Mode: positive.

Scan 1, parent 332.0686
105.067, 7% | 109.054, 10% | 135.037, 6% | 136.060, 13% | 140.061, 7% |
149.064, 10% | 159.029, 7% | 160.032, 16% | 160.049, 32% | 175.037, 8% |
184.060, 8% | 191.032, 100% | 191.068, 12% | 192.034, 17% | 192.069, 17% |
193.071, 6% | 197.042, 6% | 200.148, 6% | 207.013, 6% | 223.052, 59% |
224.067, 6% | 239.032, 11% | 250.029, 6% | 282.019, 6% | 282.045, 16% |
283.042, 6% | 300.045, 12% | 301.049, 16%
C15H14N3O4S+; most likely C15H13N3O4S as [M+H]+. No structure assigned. Likely class: Benzimidazoles. A better scan would help confirm this. Elutes at 167 s.
Structure candidates for C15H13N3O4S [M+H]+, most likely first: COC(=O)Nc1nc2ccc(S(=O)c3ccc(O)cc3)cc2[nH]1, p=12%; none of these, p=88%
Peak assignments: 160.049 C8H6N3O+ (loss of C7H8O3S); 184.060 C8H10NO4+ (loss of C7H4N2S); 191.068 C9H9N3O2+•; 197.042 C13H9S+ (loss of C2H5N3O4); 223.052 C10H11N2O2S+ (loss of C5H3NO2); 301.049 C14H11N3O3S+•

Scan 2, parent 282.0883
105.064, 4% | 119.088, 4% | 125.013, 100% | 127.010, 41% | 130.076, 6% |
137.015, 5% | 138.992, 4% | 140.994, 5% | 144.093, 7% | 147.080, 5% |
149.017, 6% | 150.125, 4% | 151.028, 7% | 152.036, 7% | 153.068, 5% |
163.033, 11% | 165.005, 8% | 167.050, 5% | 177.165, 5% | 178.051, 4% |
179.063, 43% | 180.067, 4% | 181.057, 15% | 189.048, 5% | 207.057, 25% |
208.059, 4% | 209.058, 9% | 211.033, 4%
Composition C14H17ClNO3+; not identified further. Some main peaks are unassigned, so the spectrum may be mixed. Elutes at 173 s.

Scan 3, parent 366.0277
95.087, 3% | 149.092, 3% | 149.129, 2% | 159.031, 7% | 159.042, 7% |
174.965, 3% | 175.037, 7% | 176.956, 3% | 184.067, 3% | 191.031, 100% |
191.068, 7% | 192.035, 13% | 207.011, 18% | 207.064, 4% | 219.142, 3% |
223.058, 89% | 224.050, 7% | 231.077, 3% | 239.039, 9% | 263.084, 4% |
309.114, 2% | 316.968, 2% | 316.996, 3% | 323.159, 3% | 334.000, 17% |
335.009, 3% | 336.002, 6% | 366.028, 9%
Precursor loses CH4O to 334.000. No confident formula. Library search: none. Elutes at 206 s.

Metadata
Source given for the study: animalia
Acquired on: maXis
Preparation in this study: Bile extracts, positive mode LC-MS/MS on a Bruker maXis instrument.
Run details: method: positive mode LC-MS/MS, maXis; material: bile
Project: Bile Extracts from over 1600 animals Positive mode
Keywords: Bile Acids, Animals, Bile Salts
Accession: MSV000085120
